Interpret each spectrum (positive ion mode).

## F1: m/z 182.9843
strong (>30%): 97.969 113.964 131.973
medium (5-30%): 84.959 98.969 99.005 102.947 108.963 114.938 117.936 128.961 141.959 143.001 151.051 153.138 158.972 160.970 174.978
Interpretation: Reads as inorganic or metal-containing ion. (p = 0.65). Retention time: 1.1 min.

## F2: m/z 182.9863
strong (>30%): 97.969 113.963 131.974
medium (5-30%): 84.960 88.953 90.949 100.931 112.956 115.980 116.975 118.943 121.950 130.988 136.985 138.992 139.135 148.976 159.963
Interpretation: Reads as inorganic or metal-containing ion. (p = 0.65). Retention time: 1.3 min.

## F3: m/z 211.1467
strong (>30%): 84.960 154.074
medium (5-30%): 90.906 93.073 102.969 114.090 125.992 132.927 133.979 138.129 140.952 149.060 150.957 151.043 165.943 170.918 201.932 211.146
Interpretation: Unassigned. Retention time: 1.4 min.

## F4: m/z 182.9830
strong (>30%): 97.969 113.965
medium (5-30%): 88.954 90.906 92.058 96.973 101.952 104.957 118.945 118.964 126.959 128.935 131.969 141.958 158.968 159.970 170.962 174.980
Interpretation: Reads as inorganic or metal-containing ion. (p = 0.65). Retention time: 1.5 min.

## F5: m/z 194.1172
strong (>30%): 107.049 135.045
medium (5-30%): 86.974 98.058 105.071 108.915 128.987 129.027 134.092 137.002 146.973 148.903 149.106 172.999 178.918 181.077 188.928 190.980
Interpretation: Ion formula C11H16NO2+; adduct and structure open. Some main peaks are unassigned, so the spectrum may be mixed. Retention time: 1.5 min.

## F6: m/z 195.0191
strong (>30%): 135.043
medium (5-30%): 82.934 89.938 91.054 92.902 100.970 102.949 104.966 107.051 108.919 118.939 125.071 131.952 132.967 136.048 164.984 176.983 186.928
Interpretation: Reads as inorganic or metal-containing ion. (p = 0.65). Retention time: 1.8 min.

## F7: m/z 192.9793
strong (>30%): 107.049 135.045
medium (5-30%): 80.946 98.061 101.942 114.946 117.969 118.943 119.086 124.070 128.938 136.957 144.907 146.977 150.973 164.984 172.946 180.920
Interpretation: Mass differences fit CO to 164.984. Retention time: 2.0 min.

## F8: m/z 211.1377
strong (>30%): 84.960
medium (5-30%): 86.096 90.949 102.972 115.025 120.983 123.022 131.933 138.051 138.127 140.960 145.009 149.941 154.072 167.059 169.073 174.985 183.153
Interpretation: Fragments with one fitting formula: 138.127 C9H16N+. Retention time: 2.2 min.

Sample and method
Instrument: maXis
Study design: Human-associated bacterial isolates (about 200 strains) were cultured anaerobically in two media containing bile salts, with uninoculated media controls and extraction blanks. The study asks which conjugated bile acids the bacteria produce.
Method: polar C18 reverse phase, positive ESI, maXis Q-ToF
Run type: blank
Data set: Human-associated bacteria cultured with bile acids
